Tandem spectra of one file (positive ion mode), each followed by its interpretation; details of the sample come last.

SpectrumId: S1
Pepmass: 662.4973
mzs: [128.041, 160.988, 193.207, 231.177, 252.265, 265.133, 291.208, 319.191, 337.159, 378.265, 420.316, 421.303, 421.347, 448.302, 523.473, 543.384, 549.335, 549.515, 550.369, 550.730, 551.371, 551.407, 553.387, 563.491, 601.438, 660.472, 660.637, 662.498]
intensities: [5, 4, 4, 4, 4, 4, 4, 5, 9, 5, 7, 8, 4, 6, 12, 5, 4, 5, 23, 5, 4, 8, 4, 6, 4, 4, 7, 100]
label: [null, null, null, null, null, null, null, "C19H27O4+", null, "C22H36NO4+", null, null, null, "C24H43NNaO5+", null, null, null, null, "C29H53NNaO7+", null, null, null, null, null, null, null, null, "precursor"]
Tentative composition C37H69NNaO7+. This ion alone may not settle the call. Confidence 0.82. Observed at 11.0 min.

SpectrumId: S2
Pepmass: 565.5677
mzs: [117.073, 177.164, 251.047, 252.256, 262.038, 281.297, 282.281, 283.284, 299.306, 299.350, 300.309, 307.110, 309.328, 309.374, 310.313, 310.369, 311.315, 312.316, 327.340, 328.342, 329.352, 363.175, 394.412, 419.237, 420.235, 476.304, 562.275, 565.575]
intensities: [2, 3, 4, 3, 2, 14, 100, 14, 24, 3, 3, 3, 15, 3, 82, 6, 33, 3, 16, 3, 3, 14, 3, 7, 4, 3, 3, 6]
label: [null, null, null, null, null, "C18H37N2+", "C18H36NO+", null, "C18H39N2O+", null, null, null, "C20H41N2+", null, "C20H40NO+", null, null, null, null, null, null, null, null, null, null, null, null, null]
Likely N-[2-(hexadecanoylamino)ethyl]octadecanamide, CCCCCCCCCCCCCCCCCC(=O)NCCNC(=O)CCCCCCCCCCCCCCC or a close isomer (C36H72N2O2, [M+H]+). Confidence 0.71. Observed at 10.4 min.
Possible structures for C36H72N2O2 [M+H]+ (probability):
- 71% N-[2-(hexadecanoylamino)ethyl]octadecanamide, CCCCCCCCCCCCCCCCCC(=O)NCCNC(=O)CCCCCCCCCCCCCCC
- 29% something else

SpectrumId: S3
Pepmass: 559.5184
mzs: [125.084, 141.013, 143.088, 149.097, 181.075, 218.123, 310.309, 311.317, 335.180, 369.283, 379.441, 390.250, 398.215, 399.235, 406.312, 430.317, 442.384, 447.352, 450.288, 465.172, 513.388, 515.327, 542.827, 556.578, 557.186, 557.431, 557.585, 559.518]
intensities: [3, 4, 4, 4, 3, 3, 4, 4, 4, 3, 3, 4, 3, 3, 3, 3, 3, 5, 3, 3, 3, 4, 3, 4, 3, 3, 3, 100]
The ion is C34H68N2NaO2+. This ion alone may not settle the call. Observed at 10.6 min.

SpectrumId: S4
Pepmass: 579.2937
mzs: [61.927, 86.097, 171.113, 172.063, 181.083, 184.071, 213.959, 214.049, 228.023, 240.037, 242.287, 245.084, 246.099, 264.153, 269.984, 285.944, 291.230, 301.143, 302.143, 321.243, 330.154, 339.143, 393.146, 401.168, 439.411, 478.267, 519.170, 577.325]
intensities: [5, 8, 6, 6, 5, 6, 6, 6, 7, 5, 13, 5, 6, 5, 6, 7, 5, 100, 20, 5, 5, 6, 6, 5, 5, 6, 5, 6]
label: [null, null, null, null, "C8H14NaO3+", null, null, null, null, null, null, null, null, null, null, null, null, null, null, "C20H33O3+", null, null, null, null, null, null, null, null]
Tentative composition C32H44NaO8+. This scan alone may not settle the call. Confidence 0.69. Observed at 7.4 min.

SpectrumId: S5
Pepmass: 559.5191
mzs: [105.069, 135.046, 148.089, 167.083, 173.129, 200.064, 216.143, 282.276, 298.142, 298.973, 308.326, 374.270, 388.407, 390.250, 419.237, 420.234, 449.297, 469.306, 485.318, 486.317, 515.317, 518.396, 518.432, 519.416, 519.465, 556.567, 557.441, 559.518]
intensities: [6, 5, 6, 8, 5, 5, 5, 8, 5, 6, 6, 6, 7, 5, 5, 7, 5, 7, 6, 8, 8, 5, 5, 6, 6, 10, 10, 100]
The ion is C34H68N2NaO2+. This ion alone may not settle the call. Observed at 10.4 min.

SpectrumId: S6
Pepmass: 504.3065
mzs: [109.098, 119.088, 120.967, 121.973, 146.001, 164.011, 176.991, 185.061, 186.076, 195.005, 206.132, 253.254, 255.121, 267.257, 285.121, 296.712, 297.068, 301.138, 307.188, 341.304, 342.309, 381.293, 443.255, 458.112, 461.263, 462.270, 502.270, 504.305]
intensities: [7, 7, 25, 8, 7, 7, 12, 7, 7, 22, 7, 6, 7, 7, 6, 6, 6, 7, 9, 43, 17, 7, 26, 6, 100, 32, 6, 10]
label: [null, null, null, null, "C4H5NO3P+", null, null, "C12H9O2+", "C8H12NO4+", null, null, "C17H33O+", null, null, "C12H23NaO4P+", null, null, null, null, "C21H41O3+", null, null, "C21H41NaO6P+ (loss of C2H7NO)", null, "C21H43NaO7P+ (loss of C2H5N)", null, null, "precursor"]
A weak lead: LPE 18:0, C23H48NO7P, [M+Na]+. Confidence 0.60. Observed at 7.3 min.

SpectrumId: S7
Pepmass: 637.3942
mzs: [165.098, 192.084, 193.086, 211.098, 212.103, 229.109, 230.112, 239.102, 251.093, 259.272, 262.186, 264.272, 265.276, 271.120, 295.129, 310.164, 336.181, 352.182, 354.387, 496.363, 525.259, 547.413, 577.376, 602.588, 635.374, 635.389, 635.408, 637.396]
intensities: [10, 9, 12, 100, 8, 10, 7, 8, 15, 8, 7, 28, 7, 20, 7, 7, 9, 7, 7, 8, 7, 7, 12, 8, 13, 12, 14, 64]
label: [null, null, "C11H13O3+", "C11H15O4+", null, null, null, null, "C13H15O5+", null, null, null, null, null, null, null, null, null, null, null, null, null, "C33H53O8+ (loss of C2H4O2)", null, null, null, null, null]
Tentative composition C35H57O10+. Confidence 0.58. Observed at 9.3 min.

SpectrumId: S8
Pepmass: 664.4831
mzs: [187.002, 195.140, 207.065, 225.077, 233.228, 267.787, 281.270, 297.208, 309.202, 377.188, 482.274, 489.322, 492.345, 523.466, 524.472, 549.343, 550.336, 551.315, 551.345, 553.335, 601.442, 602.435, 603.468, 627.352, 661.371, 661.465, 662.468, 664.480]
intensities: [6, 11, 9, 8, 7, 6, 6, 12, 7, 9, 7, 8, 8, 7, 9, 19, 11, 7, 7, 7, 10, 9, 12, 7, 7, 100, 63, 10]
Unknown. Observed at 11.3 min.

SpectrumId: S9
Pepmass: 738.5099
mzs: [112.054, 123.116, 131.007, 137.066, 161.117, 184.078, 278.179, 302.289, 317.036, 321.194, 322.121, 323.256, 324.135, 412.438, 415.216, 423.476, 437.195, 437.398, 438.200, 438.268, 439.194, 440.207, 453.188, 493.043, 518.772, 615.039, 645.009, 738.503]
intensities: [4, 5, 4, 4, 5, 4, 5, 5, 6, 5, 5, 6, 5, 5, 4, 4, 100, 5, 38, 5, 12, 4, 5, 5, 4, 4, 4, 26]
label: [null, "C9H15+", null, null, "C8H17O3+", null, null, null, null, null, null, "C20H35O3+", "C16H23NO4P+", null, null, null, null, "C28H53O3+", null, null, null, null, null, null, null, null, null, "precursor"]
Tentative composition C41H73NO8P+. Observed at 6.2 min.

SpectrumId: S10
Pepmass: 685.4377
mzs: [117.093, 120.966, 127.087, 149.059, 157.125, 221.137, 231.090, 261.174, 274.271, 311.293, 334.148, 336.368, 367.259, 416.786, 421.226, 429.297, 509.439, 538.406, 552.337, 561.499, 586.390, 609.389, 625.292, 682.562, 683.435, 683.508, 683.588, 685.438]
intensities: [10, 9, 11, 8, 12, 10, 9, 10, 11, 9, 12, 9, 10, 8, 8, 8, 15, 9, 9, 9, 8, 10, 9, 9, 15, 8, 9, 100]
The ion is C42H63NaO4P+. This ion alone may not settle the call. Observed at 12.8 min.

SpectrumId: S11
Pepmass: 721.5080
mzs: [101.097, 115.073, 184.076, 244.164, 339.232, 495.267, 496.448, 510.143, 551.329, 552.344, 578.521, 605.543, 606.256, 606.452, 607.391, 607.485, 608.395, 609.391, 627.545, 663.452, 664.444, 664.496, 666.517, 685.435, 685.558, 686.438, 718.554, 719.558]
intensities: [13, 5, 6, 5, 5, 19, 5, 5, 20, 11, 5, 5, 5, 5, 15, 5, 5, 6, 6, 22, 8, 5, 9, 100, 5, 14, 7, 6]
Tentative composition C44H70N2O4P+. This ion alone may not settle the call. Some main peaks are unassigned, so the spectrum may be mixed. Observed at 12.9 min.

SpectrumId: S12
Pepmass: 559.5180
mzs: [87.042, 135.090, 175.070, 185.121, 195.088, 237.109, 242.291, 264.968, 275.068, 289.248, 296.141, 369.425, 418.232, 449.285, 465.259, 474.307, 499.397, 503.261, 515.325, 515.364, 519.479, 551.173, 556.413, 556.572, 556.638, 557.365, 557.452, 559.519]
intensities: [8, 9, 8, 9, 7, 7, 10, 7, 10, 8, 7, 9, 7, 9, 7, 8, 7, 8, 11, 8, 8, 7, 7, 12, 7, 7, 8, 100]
The ion is C34H68N2NaO2+. This ion alone may not settle the call. Observed at 11.1 min.

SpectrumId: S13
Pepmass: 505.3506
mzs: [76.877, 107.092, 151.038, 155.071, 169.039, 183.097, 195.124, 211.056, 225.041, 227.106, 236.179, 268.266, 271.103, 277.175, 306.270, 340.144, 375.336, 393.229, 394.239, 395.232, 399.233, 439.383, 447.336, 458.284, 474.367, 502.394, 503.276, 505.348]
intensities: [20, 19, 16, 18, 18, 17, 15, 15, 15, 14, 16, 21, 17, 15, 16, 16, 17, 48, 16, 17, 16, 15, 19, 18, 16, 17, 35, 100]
Tentative composition C30H49O6+. This scan alone may not settle the call. Some main peaks are unassigned, so the spectrum may be mixed. Observed at 10.2 min.

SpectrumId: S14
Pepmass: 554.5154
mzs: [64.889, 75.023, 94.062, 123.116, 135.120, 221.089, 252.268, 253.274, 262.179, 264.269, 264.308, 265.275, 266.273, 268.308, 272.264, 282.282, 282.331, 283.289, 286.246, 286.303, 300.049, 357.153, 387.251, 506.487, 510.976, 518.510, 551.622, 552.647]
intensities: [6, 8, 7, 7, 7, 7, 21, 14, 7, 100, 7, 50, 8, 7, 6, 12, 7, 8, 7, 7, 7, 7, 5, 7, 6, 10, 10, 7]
label: [null, null, null, "C9H15+", null, null, "C17H34N+", null, null, "C18H34N+", null, null, null, null, null, null, null, null, null, null, null, null, null, null, null, null, null, null]
Likely the lipid Cer 34:1;O3 (C34H67NO4, [M+H]+). Confidence 0.75. Observed at 11.8 min.

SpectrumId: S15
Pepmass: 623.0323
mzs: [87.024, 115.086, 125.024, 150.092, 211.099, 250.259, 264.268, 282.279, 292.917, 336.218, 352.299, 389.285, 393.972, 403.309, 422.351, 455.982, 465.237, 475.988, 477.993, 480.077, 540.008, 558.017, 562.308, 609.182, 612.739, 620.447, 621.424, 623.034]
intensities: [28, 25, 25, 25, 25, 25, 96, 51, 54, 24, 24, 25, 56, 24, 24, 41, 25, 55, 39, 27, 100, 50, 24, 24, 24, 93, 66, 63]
Small ions: 125.024 C6H5O3+, 115.086 C5H11N2O+. Observed at 10.6 min.

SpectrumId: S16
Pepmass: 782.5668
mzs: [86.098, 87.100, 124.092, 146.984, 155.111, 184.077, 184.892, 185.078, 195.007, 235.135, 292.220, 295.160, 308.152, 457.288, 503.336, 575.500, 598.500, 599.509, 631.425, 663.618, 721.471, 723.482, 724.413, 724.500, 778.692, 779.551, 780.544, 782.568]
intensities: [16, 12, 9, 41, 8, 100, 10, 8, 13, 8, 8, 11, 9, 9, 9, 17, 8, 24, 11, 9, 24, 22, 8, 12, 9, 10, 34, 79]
label: [null, null, null, "C4H4O4P+", null, "C12H10NO+", null, null, null, null, null, null, "C16H22NO5+", null, null, null, null, null, null, null, null, null, null, null, null, null, null, "precursor"]
Likely the lipid PC 36:4 (C44H80NO8P, [M+H]+). Confidence 0.75. Observed at 11.2 min.

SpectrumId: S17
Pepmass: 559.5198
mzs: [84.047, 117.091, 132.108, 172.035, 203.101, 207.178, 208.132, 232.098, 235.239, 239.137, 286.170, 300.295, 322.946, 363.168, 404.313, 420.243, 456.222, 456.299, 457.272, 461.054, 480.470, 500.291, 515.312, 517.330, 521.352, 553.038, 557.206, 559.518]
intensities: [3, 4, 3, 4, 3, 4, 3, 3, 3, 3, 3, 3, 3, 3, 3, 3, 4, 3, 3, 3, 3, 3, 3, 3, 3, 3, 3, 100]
The ion is C34H68N2NaO2+. This ion alone may not settle the call. Observed at 10.5 min.

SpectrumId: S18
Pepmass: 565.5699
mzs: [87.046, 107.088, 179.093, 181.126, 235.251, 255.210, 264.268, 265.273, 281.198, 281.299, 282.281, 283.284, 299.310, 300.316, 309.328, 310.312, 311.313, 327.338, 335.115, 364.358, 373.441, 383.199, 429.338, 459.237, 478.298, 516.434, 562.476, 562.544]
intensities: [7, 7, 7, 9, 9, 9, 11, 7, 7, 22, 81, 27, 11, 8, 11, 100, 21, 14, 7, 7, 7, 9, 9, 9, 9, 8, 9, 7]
label: [null, null, null, null, null, "C19H27+", "C18H34N+", null, null, null, "C18H36NO+", null, null, null, "C20H41N2+", "C20H40NO+", null, "C20H43N2O+", null, "C24H46NO+", null, null, null, null, null, null, null, null]
[M+H]+ of C36H72N2O2; a weak lead is N-[2-(hexadecanoylamino)ethyl]octadecanamide, CCCCCCCCCCCCCCCCCC(=O)NCCNC(=O)CCCCCCCCCCCCCCC or something close to it. This scan alone may not settle the call. Confidence 0.68. Observed at 10.9 min.
Possible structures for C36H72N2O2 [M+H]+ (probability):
- 68% N-[2-(hexadecanoylamino)ethyl]octadecanamide, CCCCCCCCCCCCCCCCCC(=O)NCCNC(=O)CCCCCCCCCCCCCCC
- 32% something else

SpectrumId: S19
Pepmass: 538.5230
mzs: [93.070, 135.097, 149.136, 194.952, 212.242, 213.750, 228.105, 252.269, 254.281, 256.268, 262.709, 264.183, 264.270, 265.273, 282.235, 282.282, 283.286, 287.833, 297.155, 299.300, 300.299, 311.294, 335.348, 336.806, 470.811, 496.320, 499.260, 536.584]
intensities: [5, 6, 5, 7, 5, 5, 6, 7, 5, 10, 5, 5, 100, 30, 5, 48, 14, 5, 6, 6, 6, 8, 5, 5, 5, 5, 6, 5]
label: ["C7H9+", null, null, null, null, null, null, "C17H34N+", null, null, null, null, "C18H34N+", null, null, "C18H36NO+", null, null, null, null, null, "C20H39O2+", null, null, null, null, null, null]
A weak lead: Cer 34:1;O2, C34H67NO3, [M+H]+. Confidence 0.57. Observed at 12.5 min.

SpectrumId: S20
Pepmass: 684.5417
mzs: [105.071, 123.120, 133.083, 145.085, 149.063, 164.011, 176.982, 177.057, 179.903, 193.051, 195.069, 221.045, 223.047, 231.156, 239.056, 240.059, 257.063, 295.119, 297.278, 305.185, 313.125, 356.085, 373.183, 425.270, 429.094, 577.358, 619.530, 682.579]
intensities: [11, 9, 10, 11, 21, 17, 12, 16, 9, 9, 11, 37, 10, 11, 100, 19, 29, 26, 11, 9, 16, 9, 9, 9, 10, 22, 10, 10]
Small ions: 105.071 C8H9+. Observed at 12.2 min.

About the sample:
Source given for the study: Homo sapiens
Mass spectrometer: maXis
Preparation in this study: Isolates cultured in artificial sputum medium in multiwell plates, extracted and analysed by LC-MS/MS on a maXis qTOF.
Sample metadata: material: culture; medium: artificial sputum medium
Project: CF Strains ASM Media
Tags: Cystic Fibrosis, isolates, pathogen
